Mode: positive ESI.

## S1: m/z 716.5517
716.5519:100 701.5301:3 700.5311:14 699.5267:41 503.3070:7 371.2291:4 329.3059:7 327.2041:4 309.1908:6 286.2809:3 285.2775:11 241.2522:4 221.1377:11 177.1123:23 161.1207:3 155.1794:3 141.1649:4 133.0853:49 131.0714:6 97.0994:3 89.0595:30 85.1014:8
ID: Tentatively CCCCCCCCCCCCCCOCCOCCOCCOCCOCCOCCOCCOCCOCCOCCOCCO or a related isomer (C36H74O12, [M+NH4]+). Class: Organooxygen compounds. Confidence 0.51. Eluted at 310 s.
Fragment ions: 85.1014 C6H13+ | 89.0595 C4H9O2+ | 133.0853 C6H13O3+ | 155.1794 C11H23+ | 177.1123 C8H17O4+ | 221.1377 C10H21O5+ | 241.2522 C16H33O+ | 309.1908 C14H29O7+ | 329.3059 C20H41O3+ | 503.3070 C22H47O12+ | 699.5267 C36H75O12+ | 716.5519 precursor
Chance of each structure for C36H74O12 [M+NH4]+: CCCCCCCCCCCCCCOCCOCCOCCOCCOCCOCCOCCOCCOCCOCCOCCO, p=0.26 | not listed, p=0.74

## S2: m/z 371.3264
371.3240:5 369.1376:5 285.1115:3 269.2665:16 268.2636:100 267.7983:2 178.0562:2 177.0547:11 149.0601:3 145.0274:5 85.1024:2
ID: Tentative formulas, best first: C21H43N2O3+ (score 0.43, explains 39%). Eluted at 239 s.

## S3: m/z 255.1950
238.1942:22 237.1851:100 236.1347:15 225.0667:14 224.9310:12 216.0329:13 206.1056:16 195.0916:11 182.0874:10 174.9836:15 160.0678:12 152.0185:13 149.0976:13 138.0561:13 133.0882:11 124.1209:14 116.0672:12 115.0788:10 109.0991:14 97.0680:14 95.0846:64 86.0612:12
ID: Ion formula C15H27O3+; adduct and structure open. Much of the strong signal is not assigned to this ion. Eluted at 142 s.

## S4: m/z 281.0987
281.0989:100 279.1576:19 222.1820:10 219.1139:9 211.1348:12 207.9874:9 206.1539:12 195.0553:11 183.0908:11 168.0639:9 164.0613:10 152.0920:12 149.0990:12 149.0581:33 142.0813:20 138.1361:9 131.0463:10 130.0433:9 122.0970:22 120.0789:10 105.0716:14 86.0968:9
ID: By mass alone: 152.0920 C5H14NO4+. Eluted at 169 s.

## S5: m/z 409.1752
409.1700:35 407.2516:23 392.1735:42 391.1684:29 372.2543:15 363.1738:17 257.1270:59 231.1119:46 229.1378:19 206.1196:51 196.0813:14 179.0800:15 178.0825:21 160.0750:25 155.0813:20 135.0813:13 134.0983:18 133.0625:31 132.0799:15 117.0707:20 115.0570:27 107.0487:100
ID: Ion C23H25N2O5+, likely [M+H]+ of C23H24N2O5; structure open. Eluted at 170 s.

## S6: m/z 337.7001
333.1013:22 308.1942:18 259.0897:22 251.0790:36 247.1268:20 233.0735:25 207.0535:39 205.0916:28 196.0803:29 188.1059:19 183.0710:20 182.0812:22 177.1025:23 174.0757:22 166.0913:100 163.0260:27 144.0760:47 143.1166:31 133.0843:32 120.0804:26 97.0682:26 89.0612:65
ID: By mass alone: 120.0804 C8H10N+. Often a marker: 120.0804 (phenylalanine immonium); isomers are possible. Eluted at 141 s.

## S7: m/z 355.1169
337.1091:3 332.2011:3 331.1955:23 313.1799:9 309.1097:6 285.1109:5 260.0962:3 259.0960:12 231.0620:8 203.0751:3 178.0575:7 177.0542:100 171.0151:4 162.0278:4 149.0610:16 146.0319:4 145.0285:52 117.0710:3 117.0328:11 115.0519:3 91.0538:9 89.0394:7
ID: Ion formula probably C20H19O6+. This scan alone may not settle the call. Confidence 0.89. Eluted at 211 s.
Fragment ions: 89.0394 C7H5+ | 91.0538 C7H7+ | 117.0328 C8H5O+ | 145.0285 C9H5O2+ | 177.0542 C10H9O3+ | 259.0960 C15H15O4+

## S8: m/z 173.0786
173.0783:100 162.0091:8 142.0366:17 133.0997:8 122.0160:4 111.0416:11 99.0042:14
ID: Ion formula probably C6H14NaO4+. Another ion of the same compound would help confirm this. Eluted at 228 s.

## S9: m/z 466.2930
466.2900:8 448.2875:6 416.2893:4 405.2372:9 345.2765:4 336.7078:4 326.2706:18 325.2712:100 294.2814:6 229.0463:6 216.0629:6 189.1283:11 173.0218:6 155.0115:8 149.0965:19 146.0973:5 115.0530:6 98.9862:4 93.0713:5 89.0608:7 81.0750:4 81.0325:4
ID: Ion formula C22H45NO7P+; adduct and structure open. Eluted at 250 s.

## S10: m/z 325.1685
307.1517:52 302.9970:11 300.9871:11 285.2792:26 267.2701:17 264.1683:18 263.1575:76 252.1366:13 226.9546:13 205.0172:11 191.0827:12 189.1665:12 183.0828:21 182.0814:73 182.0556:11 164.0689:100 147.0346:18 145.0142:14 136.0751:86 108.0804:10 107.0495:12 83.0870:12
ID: By mass alone: 108.0804 C7H10N+, 107.0495 C7H7O+. Eluted at 136 s.

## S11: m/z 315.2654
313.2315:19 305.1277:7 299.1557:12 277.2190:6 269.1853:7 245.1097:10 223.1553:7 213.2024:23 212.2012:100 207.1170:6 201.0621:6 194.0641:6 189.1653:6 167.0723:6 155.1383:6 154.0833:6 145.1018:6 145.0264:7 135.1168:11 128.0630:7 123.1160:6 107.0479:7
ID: By mass alone: 135.1168 C10H15+. Eluted at 180 s.

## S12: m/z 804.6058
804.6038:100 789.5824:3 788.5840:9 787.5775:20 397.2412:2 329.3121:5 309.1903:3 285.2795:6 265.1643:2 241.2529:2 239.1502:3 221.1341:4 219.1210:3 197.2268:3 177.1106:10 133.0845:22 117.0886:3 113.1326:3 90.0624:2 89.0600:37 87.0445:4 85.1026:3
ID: Ion formula probably C40H86NO14+. Another ion of the same compound would help confirm this. Confidence 0.59. Eluted at 307 s.
Fragment ions: 87.0445 C4H7O2+ | 89.0600 C4H9O2+ | 113.1326 C8H17+ | 197.2268 C14H29+ | 241.2529 C16H33O+ | 265.1643 C12H25O6+ | 285.2795 C18H37O2+ | 309.1903 C14H29O7+ | 787.5775 C40H83O14+ | 804.6038 precursor

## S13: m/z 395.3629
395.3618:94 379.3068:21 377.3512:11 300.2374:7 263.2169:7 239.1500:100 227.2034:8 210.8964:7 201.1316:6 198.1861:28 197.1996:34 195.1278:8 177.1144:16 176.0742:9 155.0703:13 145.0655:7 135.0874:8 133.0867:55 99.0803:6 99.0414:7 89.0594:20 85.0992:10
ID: By mass alone: 155.0703 C8H11O3+, 99.0803 C6H11O+, 89.0594 C4H9O2+. Often a marker: 89.0594 (polyethylene glycol unit); isomers are possible. Eluted at 242 s.

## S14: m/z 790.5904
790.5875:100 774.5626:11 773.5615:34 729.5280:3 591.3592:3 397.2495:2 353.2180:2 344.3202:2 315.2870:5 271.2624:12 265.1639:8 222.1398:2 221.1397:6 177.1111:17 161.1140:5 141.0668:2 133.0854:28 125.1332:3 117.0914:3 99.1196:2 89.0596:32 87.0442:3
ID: Ion C39H84NO14+, likely [M+NH4]+ of C39H80O14; structure open. Class: Organooxygen compounds. Confidence 0.87. Eluted at 289 s.
Fragment ions: 87.0442 C4H7O2+ | 89.0596 C4H9O2+ | 117.0914 C6H13O2+ | 125.1332 C9H17+ | 133.0854 C6H13O3+ | 177.1111 C8H17O4+ | 265.1639 C12H25O6+ | 271.2624 C17H35O2+ | 353.2180 C16H33O8+ | 591.3592 C26H55O14+ | 773.5615 C39H81O14+ | 790.5875 precursor
Chance of each structure for C39H80O14 [M+NH4]+: CCCCCCCCCCCCCOCCOCCOCCOCCOCCOCCOCCOCCOCCOCCOCCOCCOCCO, p=0.37 | CC(C)CCCCCCCCCCOCCOCCOCCOCCOCCOCCOCCOCCOCCOCCOCCOCCOCCO, p=0.06 | not listed, p=0.57

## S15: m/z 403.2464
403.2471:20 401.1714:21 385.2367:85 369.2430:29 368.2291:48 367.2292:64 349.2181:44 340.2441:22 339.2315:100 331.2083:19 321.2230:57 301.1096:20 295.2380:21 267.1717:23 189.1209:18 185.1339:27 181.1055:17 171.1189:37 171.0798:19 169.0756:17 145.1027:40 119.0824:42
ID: Ion formula C24H35O5+; adduct and structure open. This scan alone may not settle the call. Eluted at 182 s.

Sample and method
Sample origin: Homo sapiens
Acquired on: maXis
Material: feces (swab extract)
Extract: 90% ethanol
Title: AMG 500 09202016
